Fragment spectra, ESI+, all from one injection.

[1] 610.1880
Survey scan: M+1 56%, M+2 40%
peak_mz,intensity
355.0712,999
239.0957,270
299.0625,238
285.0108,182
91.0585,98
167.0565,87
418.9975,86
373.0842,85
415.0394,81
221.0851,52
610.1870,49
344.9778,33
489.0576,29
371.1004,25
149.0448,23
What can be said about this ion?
Reads as siloxane background ion. (p = 0.95). Retention 215 s. Energy setting: 25.

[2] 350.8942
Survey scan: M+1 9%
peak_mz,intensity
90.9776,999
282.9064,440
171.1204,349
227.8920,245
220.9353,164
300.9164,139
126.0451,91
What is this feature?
Reads as inorganic or metal-containing ion. (p = 0.80). Retention 215 s. Energy setting: 25.

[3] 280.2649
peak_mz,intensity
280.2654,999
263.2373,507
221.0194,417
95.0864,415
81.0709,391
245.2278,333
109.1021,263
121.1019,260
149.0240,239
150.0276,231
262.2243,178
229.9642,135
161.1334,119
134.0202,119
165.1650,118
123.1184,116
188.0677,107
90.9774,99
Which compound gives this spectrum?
Ion formula C18H34NO+; adduct and structure open. This scan alone may not settle the call. The spectrum may be mixed. Retention 219 s. Energy setting: 25.

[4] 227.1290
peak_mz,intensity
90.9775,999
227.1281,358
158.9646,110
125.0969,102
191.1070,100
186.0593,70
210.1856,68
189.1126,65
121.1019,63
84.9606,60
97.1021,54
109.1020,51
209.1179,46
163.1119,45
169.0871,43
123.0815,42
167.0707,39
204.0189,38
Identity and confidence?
Ion formula probably C12H19O4+. Some main peaks are unassigned, so the spectrum may be mixed. The spectrum may be mixed. Retention 212 s. Energy setting: 25.

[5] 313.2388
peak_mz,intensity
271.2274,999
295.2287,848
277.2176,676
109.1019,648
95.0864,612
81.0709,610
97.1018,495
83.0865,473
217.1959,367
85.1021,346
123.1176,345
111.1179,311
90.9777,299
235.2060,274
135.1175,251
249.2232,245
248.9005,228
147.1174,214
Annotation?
Ion formula C18H33O4+; adduct and structure open. (p = 1.00) The spectrum may be mixed. Retention 214 s. Energy setting: 25.
Peaks: m/z 81.0709 C6H9+; m/z 83.0865 C6H11+; m/z 85.1021 C6H13+; m/z 95.0864 C7H11+; m/z 97.1018 C7H13+; m/z 109.1019 C8H13+; m/z 111.1179 C8H15+; m/z 123.1176 C9H15+ (C9H18O4 lost); m/z 135.1175 C10H15+ (C8H18O4 lost); m/z 147.1174 C11H15+ (C7H18O4 lost); m/z 217.1959 C16H25+ (C2H8O4 lost); m/z 249.2232 C17H29O+ (CH2O2 + H2O lost); m/z 277.2176 C18H29O2+ (2 H2O lost); m/z 295.2287 C18H31O3+ (H2O lost)

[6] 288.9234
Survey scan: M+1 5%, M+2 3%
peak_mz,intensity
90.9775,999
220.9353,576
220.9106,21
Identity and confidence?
Reads as inorganic or metal-containing ion. (p = 0.80). Retention 219 s. Energy setting: 25.

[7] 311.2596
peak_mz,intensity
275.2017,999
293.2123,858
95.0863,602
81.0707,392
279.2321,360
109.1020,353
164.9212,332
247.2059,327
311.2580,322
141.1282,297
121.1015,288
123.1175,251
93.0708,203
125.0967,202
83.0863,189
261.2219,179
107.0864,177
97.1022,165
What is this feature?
Ion formula C19H35O3+; adduct and structure open. Another ion of the same compound would help confirm this. (p = 0.98) The spectrum may be mixed. Retention 211 s. Energy setting: 25.
Peaks: m/z 81.0707 C6H9+; m/z 83.0863 C6H11+; m/z 93.0708 C7H9+; m/z 95.0863 C7H11+; m/z 97.1022 C7H13+; m/z 107.0864 C8H11+; m/z 109.1020 C8H13+; m/z 121.1015 C9H13+ (C10H22O3 lost); m/z 123.1175 C9H15+ (C10H20O3 lost); m/z 125.0967 C8H13O+ (C11H22O2 lost); m/z 141.1282 C9H17O+ (C10H18O2 lost); m/z 311.2580 precursor

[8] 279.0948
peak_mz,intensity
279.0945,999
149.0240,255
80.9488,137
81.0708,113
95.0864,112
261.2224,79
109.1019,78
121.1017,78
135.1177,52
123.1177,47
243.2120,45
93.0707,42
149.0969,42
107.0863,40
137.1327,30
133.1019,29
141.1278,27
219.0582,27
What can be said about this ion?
Ion formula probably C18H16OP+. The call may need more than this one scan. The spectrum may be mixed. Retention 212 s. Energy setting: 25.

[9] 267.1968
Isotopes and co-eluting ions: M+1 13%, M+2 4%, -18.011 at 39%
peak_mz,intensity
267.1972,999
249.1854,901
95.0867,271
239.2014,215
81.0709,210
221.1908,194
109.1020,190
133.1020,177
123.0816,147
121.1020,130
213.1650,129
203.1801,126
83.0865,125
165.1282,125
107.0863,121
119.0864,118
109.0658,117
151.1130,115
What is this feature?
Ion formula C16H27O3+; adduct and structure open. (p = 1.00). Retention 216 s. Energy setting: 25.
Peaks: m/z 81.0709 C6H9+ (C10H18O3 lost); m/z 83.0865 C6H11+ (C10H16O3 lost); m/z 95.0867 C7H11+ (C9H16O3 lost); m/z 107.0863 C8H11+ (C8H16O3 lost); m/z 109.0658 C7H9O+ (C9H18O2 lost); m/z 109.1020 C8H13+ (C8H14O3 lost); m/z 119.0864 C9H11+ (C7H16O3 lost); m/z 121.1020 C9H13+ (C7H14O3 lost); m/z 123.0816 C8H11O+ (C8H16O2 lost); m/z 133.1020 C10H13+ (C6H14O3 lost); m/z 151.1130 C10H15O+ (C6H12O2 lost); m/z 165.1282 C11H17O+ (C5H10O2 lost); m/z 203.1801 C15H23+ (CH2O2 + H2O lost); m/z 213.1650 C16H21+ (3 H2O lost); m/z 221.1908 C15H25O+ (CH2O2 lost); m/z 267.1972 precursor

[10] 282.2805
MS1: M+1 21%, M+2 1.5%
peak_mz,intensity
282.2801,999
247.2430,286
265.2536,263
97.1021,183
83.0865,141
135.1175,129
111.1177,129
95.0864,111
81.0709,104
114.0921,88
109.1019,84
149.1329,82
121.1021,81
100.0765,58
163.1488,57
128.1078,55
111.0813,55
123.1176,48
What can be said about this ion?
A weak lead: FA 18:1 amide, C18H35NO, [M+H]+. (p = 0.52). Retention 220 s. Energy setting: 25.
Peaks: m/z 81.0709 C6H9+; m/z 83.0865 C6H11+ (C12H25NO lost); m/z 95.0864 C7H11+ (C11H25NO lost); m/z 97.1021 C7H13+ (C11H23NO lost); m/z 100.0765 C5H10NO+ (C13H26 lost); m/z 109.1019 C8H13+ (C10H23NO lost); m/z 111.0813 C7H11O+ (C11H25N lost); m/z 111.1177 C8H15+ (C10H21NO lost); m/z 114.0921 C6H12NO+ (C12H24 lost); m/z 121.1021 C9H13+ (C9H23NO lost); m/z 123.1176 C9H15+ (C9H21NO lost); m/z 128.1078 C7H14NO+ (C11H22 lost); m/z 135.1175 C10H15+ (C8H21NO lost); m/z 149.1329 C11H17+ (C7H19NO lost); m/z 247.2430 C18H31+ (H2O + NH3 lost); m/z 282.2801 precursor

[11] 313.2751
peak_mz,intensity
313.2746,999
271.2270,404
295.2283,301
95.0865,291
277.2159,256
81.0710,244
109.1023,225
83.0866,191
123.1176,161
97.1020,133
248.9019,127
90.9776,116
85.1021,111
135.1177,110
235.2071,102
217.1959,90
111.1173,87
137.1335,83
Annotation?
Ion formula C19H37O3+; adduct and structure open. Possibly formed in the source. (p = 0.99) The spectrum may be mixed. Retention 220 s. Energy setting: 25.
Peaks: m/z 81.0710 C6H9+; m/z 83.0866 C6H11+; m/z 85.1021 C6H13+; m/z 95.0865 C7H11+; m/z 97.1020 C7H13+; m/z 109.1023 C8H13+; m/z 111.1173 C8H15+; m/z 123.1176 C9H15+ (C10H22O3 lost); m/z 135.1177 C10H15+ (C9H22O3 lost); m/z 137.1335 C10H17+ (C9H20O3 lost); m/z 217.1959 C16H25+ (C3H12O3 lost); m/z 235.2071 C16H27O+ (C3H10O2 lost); m/z 313.2746 precursor

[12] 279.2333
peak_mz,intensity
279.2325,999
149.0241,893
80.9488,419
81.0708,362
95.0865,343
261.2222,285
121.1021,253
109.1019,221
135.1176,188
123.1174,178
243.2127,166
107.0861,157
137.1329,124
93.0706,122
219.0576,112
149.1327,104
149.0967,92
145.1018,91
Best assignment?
Ion formula C18H31O2+; adduct and structure open. (p = 1.00) The spectrum may be mixed. Retention 212 s. Energy setting: 25.
Peaks: m/z 81.0708 C6H9+ (C12H22O2 lost); m/z 93.0706 C7H9+ (C11H22O2 lost); m/z 95.0865 C7H11+ (C11H20O2 lost); m/z 107.0861 C8H11+ (C10H20O2 lost); m/z 109.1019 C8H13+ (C10H18O2 lost); m/z 121.1021 C9H13+ (C9H18O2 lost); m/z 123.1174 C9H15+ (C9H16O2 lost); m/z 135.1176 C10H15+ (C8H16O2 lost); m/z 137.1329 C10H17+ (C8H14O2 lost); m/z 145.1018 C11H13+ (C7H18O2 lost); m/z 149.0967 C10H13O+ (C8H18O lost); m/z 149.1327 C11H17+ (C7H14O2 lost); m/z 243.2127 C18H27+ (2 H2O lost); m/z 279.2325 precursor

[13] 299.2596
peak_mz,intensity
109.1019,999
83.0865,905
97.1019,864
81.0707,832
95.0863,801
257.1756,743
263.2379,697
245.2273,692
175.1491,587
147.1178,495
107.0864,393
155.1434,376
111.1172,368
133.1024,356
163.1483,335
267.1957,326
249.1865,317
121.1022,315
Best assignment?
C18H35O3+; most likely C18H34O3 as [M+H]+. No structure assigned. (p = 0.76) The spectrum may be mixed. Retention 217 s. Energy setting: 25.
Peaks: m/z 81.0707 C6H9+; m/z 83.0865 C6H11+; m/z 95.0863 C7H11+; m/z 97.1019 C7H13+; m/z 107.0864 C8H11+ (C10H24O3 lost); m/z 109.1019 C8H13+ (C10H22O3 lost); m/z 111.1172 C8H15+ (C10H20O3 lost); m/z 121.1022 C9H13+ (C9H22O3 lost); m/z 133.1024 C10H13+ (C8H22O3 lost); m/z 147.1178 C11H15+ (C7H20O3 lost); m/z 155.1434 C10H19O+ (C8H16O2 lost)
Structure candidates for C18H34O3 [M+H]+, most likely first: FA 18:1+1O, CCCCCCCCC1OC1CCCCCCCC(=O)O (0.11); 10-Oxooctadecanoic acid, CCCCCCCCC(=O)CCCCCCCCC(=O)O (0.05); 12-Oxooctadecanoic acid, CCCCCCC(=O)CCCCCCCCCCC(=O)O (0.04); none of these (0.80)

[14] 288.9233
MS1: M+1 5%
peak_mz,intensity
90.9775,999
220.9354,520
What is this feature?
Reads as inorganic or metal-containing ion. (p = 0.80). Retention 212 s. Energy setting: 25.

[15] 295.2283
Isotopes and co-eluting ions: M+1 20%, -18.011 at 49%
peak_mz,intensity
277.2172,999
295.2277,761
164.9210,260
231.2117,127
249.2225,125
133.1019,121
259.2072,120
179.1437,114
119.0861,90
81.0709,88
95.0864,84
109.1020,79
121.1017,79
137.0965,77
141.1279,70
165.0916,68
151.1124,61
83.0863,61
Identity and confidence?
Ion formula C18H31O3+; adduct and structure open. Retention 221 s. Energy setting: 25.

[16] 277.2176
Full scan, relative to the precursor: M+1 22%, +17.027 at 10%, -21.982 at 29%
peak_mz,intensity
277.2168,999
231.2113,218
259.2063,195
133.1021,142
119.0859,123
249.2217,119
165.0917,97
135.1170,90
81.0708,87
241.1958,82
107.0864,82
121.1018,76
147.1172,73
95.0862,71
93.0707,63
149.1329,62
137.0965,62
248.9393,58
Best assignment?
Small ions: 133.1021 C10H13+, 121.1018 C9H13+, 119.0859 C9H11+, 107.0864 C8H11+, 95.0862 C7H11+, 93.0707 C7H9+, 81.0708 C6H9+. Retention 215 s. Energy setting: 25.

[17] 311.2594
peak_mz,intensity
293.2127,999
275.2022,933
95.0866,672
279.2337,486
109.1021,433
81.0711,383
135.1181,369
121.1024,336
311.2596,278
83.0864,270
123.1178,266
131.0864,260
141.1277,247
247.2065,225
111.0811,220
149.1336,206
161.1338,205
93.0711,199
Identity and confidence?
Ion formula C19H35O3+; adduct and structure open. Another ion of the same compound would help confirm this. (p = 0.98) The spectrum may be mixed. Retention 220 s. Energy setting: 25.
Peaks: m/z 81.0711 C6H9+; m/z 83.0864 C6H11+; m/z 93.0711 C7H9+; m/z 95.0866 C7H11+; m/z 109.1021 C8H13+; m/z 111.0811 C7H11O+; m/z 121.1024 C9H13+ (C10H22O3 lost); m/z 123.1178 C9H15+ (C10H20O3 lost); m/z 131.0864 C10H11+ (C9H24O3 lost); m/z 135.1181 C10H15+ (C9H20O3 lost); m/z 141.1277 C9H17O+ (C10H18O2 lost); m/z 149.1336 C11H17+ (C8H18O3 lost); m/z 161.1338 C12H17+ (C7H18O3 lost); m/z 279.2337 C18H31O2+ (CH4O lost); m/z 311.2596 precursor

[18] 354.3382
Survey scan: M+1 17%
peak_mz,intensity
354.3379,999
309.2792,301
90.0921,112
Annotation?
Ion formula C22H44NO2+; adduct and structure open. This scan alone may not settle the call. Retention 221 s. Energy setting: 25.

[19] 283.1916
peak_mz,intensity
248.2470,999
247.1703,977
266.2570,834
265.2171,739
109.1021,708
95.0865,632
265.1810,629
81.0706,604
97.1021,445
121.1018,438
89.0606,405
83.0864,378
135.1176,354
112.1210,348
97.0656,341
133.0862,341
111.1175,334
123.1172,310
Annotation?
Ion formula probably C16H27O4+. (p = 0.69) The spectrum may be mixed. Retention 219 s. Energy setting: 25.
Peaks: m/z 81.0706 C6H9+; m/z 83.0864 C6H11+; m/z 95.0865 C7H11+ (C9H16O4 lost); m/z 97.0656 C6H9O+ (C10H18O3 lost); m/z 97.1021 C7H13+ (C9H14O4 lost); m/z 109.1021 C8H13+ (C8H14O4 lost); m/z 111.1175 C8H15+ (C8H12O4 lost); m/z 121.1018 C9H13+ (C7H14O4 lost); m/z 123.1172 C9H15+ (C7H12O4 lost); m/z 135.1176 C10H15+ (C6H12O4 lost); m/z 247.1703 C16H23O2+ (2 H2O lost); m/z 265.1810 C16H25O3+ (H2O lost)

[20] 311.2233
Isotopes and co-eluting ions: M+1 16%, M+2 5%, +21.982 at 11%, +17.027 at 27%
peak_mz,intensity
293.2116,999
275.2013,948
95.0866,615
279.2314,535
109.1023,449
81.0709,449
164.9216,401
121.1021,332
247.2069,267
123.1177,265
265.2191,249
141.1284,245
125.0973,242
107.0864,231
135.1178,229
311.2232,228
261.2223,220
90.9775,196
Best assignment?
Ion formula C18H31O4+; adduct and structure open. (p = 1.00). Retention 218 s. Energy setting: 25.
Peaks: m/z 81.0709 C6H9+; m/z 95.0866 C7H11+; m/z 107.0864 C8H11+; m/z 109.1023 C8H13+; m/z 121.1021 C9H13+ (C9H18O4 lost); m/z 123.1177 C9H15+ (C9H16O4 lost); m/z 125.0973 C8H13O+ (C10H18O3 lost); m/z 135.1178 C10H15+ (C8H16O4 lost); m/z 141.1284 C9H17O+ (C9H14O3 lost); m/z 247.2069 C17H27O+ (CH2O2 + H2O lost); m/z 265.2191 C17H29O2+ (CH2O2 lost); m/z 311.2232 precursor

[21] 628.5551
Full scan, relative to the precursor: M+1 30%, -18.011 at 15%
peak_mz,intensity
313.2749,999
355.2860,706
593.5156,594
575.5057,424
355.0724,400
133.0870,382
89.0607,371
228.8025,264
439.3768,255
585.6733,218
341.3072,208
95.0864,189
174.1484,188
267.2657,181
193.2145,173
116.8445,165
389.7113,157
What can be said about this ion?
Ion formula probably C37H74NO6+. This scan alone may not settle the call. Retention 217 s. Energy setting: 25.

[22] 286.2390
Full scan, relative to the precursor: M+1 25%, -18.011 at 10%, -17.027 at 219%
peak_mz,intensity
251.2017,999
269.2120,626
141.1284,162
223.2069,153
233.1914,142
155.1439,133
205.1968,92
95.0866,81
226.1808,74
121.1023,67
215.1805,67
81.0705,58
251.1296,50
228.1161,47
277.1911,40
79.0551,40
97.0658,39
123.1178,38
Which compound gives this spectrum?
C16H32NO3+; most likely C16H28O3 as [M+NH4]+. No structure assigned. (p = 0.86). Retention 217 s. Energy setting: 25.
Peaks: m/z 81.0705 C6H9+; m/z 95.0866 C7H11+ (C9H21NO3 lost); m/z 121.1023 C9H13+ (C7H19NO3 lost); m/z 141.1284 C9H17O+ (C7H15NO2 lost); m/z 155.1439 C10H19O+ (C6H13NO2 lost); m/z 205.1968 C15H25+ (CH7NO3 lost); m/z 215.1805 C16H23+ (H9NO3 lost); m/z 223.2069 C15H27O+ (CH5NO2 lost); m/z 233.1914 C16H25O+ (2 H2O + NH3 lost); m/z 251.2017 C16H27O2+ (H2O + NH3 lost)

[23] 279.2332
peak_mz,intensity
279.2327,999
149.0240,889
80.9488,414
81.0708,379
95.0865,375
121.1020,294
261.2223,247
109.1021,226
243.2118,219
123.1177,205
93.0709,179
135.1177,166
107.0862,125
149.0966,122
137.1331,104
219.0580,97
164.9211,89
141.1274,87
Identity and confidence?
Ion formula C18H31O2+; adduct and structure open. Class: Fatty Acyls. (p = 1.00) The spectrum may be mixed. Retention 219 s. Energy setting: 25.
Peaks: m/z 81.0708 C6H9+ (C12H22O2 lost); m/z 93.0709 C7H9+ (C11H22O2 lost); m/z 95.0865 C7H11+ (C11H20O2 lost); m/z 107.0862 C8H11+ (C10H20O2 lost); m/z 109.1021 C8H13+ (C10H18O2 lost); m/z 121.1020 C9H13+ (C9H18O2 lost); m/z 123.1177 C9H15+ (C9H16O2 lost); m/z 135.1177 C10H15+ (C8H16O2 lost); m/z 137.1331 C10H17+ (C8H14O2 lost); m/z 149.0966 C10H13O+ (C8H18O lost); m/z 243.2118 C18H27+ (2 H2O lost); m/z 261.2223 C18H29O+ (H2O lost); m/z 279.2327 precursor

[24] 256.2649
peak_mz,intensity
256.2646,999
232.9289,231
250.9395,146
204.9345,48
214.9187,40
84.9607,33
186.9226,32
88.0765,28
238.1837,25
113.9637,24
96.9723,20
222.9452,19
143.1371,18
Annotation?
Reads as inorganic or metal-containing ion. (p = 0.80) The spectrum may be mixed. Retention 218 s. Energy setting: 25.

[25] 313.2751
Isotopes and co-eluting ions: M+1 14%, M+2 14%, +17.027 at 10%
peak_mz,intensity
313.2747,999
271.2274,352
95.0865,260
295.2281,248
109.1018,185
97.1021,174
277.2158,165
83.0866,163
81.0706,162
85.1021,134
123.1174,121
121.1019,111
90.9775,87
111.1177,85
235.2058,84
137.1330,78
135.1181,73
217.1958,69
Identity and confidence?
Ion formula C19H37O3+; adduct and structure open. (p = 0.99). Retention 213 s. Energy setting: 25.
Peaks: m/z 81.0706 C6H9+; m/z 83.0866 C6H11+; m/z 85.1021 C6H13+; m/z 95.0865 C7H11+; m/z 97.1021 C7H13+; m/z 109.1018 C8H13+; m/z 111.1177 C8H15+; m/z 121.1019 C9H13+ (C10H24O3 lost); m/z 123.1174 C9H15+ (C10H22O3 lost); m/z 135.1181 C10H15+ (C9H22O3 lost); m/z 137.1330 C10H17+ (C9H20O3 lost); m/z 313.2747 precursor

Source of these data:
Source: Mus musculus
Mass spectrometer: Thermo Q Exactive Plus Orbitrap
Sample metadata: time: 16 weeks; material: liver; treatment: high-fat diet; genotype: wild type; method: positive mode, reversed phase C18; chromatography: Reversed phase; ACQUITY UPLC CSH C18 (100 x 2.1mm,1.7um)
Dataset: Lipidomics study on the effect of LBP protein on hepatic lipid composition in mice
